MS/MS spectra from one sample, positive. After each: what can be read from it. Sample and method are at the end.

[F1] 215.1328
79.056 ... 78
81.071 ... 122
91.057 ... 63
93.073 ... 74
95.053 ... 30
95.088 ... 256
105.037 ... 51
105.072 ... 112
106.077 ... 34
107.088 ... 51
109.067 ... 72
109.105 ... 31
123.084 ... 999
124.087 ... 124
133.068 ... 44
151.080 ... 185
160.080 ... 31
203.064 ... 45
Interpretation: Fragments with one fitting formula: 81.071 C6H9+, 79.056 C6H7+. It comes off at 208 s.

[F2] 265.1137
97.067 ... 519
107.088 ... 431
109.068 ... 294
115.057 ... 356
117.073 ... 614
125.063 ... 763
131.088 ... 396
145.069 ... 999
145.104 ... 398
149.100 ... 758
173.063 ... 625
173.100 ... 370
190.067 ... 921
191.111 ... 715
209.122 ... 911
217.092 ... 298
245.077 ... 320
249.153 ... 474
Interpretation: Unassigned. It comes off at 213 s.

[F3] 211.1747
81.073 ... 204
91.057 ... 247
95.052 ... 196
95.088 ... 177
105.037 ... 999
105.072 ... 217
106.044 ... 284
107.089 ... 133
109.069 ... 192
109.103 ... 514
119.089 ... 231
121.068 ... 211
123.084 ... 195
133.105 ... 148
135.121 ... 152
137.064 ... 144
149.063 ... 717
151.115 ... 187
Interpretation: No annotation. It comes off at 215 s.

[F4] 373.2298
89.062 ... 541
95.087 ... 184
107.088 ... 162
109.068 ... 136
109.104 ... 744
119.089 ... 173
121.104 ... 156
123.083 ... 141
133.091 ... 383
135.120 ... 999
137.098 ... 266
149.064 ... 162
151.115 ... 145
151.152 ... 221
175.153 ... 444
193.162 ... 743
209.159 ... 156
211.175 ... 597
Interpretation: Neutral losses: C6H10O5 to 211.175. Fragments with one fitting formula: 95.087 C7H11+. It comes off at 216 s.

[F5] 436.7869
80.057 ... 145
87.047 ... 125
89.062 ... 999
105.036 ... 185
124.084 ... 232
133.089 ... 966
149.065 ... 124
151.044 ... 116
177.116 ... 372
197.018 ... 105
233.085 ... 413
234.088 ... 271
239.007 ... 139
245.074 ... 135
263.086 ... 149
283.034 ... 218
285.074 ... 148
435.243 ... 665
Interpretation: Fragments with one fitting formula: 89.062 C4H9O2+. It comes off at 227 s.

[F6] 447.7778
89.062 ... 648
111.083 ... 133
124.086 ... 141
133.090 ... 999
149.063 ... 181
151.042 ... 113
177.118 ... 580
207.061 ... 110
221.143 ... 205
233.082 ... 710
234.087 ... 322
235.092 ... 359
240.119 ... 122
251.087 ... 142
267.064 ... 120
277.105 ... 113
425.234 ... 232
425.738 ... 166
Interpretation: Fragments with one fitting formula: 89.062 C4H9O2+. It comes off at 227 s.

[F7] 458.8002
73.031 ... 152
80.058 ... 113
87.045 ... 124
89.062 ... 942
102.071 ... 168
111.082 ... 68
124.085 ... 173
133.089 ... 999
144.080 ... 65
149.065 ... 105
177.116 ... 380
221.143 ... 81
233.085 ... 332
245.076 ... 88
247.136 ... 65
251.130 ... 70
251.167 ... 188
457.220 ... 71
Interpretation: Fragments with one fitting formula: 111.082 C7H11O+, 87.045 C4H7O2+. It comes off at 230 s.

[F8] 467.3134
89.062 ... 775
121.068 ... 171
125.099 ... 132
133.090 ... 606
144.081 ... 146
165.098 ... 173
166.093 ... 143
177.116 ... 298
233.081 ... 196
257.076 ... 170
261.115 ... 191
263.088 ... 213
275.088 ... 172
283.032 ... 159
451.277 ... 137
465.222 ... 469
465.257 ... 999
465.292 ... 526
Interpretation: Fragments with one fitting formula: 89.062 C4H9O2+. It comes off at 230 s.

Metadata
Organism or sample type: Homo sapiens
Acquired on: maXis
Preparation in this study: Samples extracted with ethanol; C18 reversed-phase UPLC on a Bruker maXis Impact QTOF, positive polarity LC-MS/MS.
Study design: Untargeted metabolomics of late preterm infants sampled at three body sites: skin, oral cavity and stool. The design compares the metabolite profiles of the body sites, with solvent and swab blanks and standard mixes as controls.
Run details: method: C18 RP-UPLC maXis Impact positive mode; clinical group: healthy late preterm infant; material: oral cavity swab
